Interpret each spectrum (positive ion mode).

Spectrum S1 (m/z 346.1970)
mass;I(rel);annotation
70.0654;318;C4H8N+
72.0811;858;C4H10N+
84.0809;216;C5H10N+
86.0965;999;C5H12N+
120.0810;191;C8H10N+
129.1024;237;C6H13N2O+
132.1022;197;C6H14NO2+
169.0972;111;C8H13N2O2+
187.1081;328;C8H15N2O3+
188.0709;315;C11H10NO2+
201.1238;124;C9H17N2O3+
205.0973;158;
215.1027;140;C9H15N2O4+
233.0956;102;
Ion formula probably C15H28N3O6+. Estimated probability 0.67. It comes off at 138 s.
Ranked candidates for C15H27N3O6 [M+H]+: Val-Asp-Leu, CC(C)CC(NC(=O)C(CC(=O)O)NC(=O)C(N)C(C)C)C(=O)O: 8%; Asp-Val-Ile, CCC(C)C(NC(=O)C(NC(=O)C(N)CC(=O)O)C(C)C)C(=O)O: 6%; Leu-Asp-Val, CC(C)CC(N)C(=O)NC(CC(=O)O)C(=O)NC(C(=O)O)C(C)C: 5%; Val-Leu-Asp, CC(C)CC(NC(=O)C(N)C(C)C)C(=O)NC(CC(=O)O)C(=O)O: 4%; not listed: 77%

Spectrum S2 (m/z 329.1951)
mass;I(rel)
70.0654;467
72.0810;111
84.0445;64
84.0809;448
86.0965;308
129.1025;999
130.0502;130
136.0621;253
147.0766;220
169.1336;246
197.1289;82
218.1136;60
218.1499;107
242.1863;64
Low-mass fragments fit 169.1336 C9H17N2O+, 136.0621 C5H6N5+, 129.1025 C6H13N2O+, 86.0965 C5H12N+, 84.0809 C5H10N+, 84.0445 C4H6NO+, 72.0810 C4H10N+, 70.0654 C4H8N+. It comes off at 20 s.

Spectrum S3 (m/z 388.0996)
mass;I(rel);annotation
70.0654;495;C4H8N+
72.0810;374;C4H10N+
84.0809;345;C5H10N+
86.0965;999;C5H12N+
92.0164;139;C2H6NOS+
120.0810;401;C8H10N+
122.0272;552;C3H8NO2S+
129.1024;827;C6H13N2O+
174.0916;387;C11H12NO+
175.0869;393;C10H11N2O+
220.0967;186;C12H14NO3+
240.1343;186;C11H18N3O3+
267.0797;817;C12H15N2O3S+
268.0831;143;
Likely formula C15H21N3O5S2 ([M+H]+, ion C15H22N3O5S2+). Estimated probability 0.74. It comes off at 38 s.
Ranked candidates for C15H21N3O5S2 [M+H]+: NC(CSSCC(N)C(=O)NC(Cc1ccccc1)C(=O)O)C(=O)O (in silico): 9%; NC(CSSCC(NC(=O)C(N)Cc1ccccc1)C(=O)O)C(=O)O (in silico): 5%; NC(CSSC(C(=O)C(N)Cc1ccccc1)C(N)C(=O)O)C(=O)O: 4%; not listed: 82%

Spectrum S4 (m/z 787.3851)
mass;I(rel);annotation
68.0498;62;C4H6N+
70.0654;999;C4H8N+
72.0811;141;C4H10N+
84.0445;68;C4H6NO+
84.0809;93;C5H10N+
86.0601;283;C4H8NO+
86.0965;312;C5H12N+
120.0810;110;C8H10N+
127.0867;81;C6H11N2O+
129.1024;135;C6H13N2O+
136.0761;68;C8H10NO+
143.0818;73;C6H11N2O2+
155.0814;65;C7H11N2O2+
171.0766;98;C7H11N2O3+
Ion formula probably C33H55N8O14+. Estimated probability 0.76. It comes off at 153 s.

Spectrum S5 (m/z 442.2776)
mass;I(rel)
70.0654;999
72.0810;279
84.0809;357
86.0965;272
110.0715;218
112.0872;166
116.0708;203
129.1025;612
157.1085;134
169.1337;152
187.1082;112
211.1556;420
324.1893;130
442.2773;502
Low-mass fragments fit 169.1337 C9H17N2O+, 157.1085 C6H13N4O+, 129.1025 C6H13N2O+, 116.0708 C5H10NO2+, 112.0872 C5H10N3+, 110.0715 C5H8N3+, 86.0965 C5H12N+, 84.0809 C5H10N+, 72.0810 C4H10N+, 70.0654 C4H8N+. Tentative formulas, best first: C19H36N7O5+ 0.10. It comes off at 25 s.

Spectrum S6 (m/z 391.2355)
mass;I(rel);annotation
57.0703;79;C4H9+
70.0654;260;C4H8N+
71.0858;84;C5H11+
84.0809;354;C5H10N+
86.0965;250;C5H12N+
110.0714;70;C5H8N3+
120.0810;106;C8H10N+
129.1025;999;C6H13N2O+
147.0766;105;C5H11N2O3+
149.0235;814;C8H5O3+
150.0268;81;
167.0340;68;C8H7O4+
226.1552;77;C11H20N3O2+
309.1812;78;
Tentatively Leu-Lys-Met, CSCCC(NC(=O)C(CCCCN)NC(=O)C(N)CC(C)C)C(=O)O or a related isomer (C17H34N4O4S, [M+H]+). Likely class: Polypeptides. Estimated probability 0.51. It comes off at 50 s.

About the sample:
Sample origin: Prevotella stercorea
Mass spectrometer: Q Exactive
Preparation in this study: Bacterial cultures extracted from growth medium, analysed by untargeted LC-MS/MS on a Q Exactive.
Sample: material: bacterial culture; time: 72 h; treatment: bile acids added; strain: G000235885 | Leyella stercorea DSM 18206
Study: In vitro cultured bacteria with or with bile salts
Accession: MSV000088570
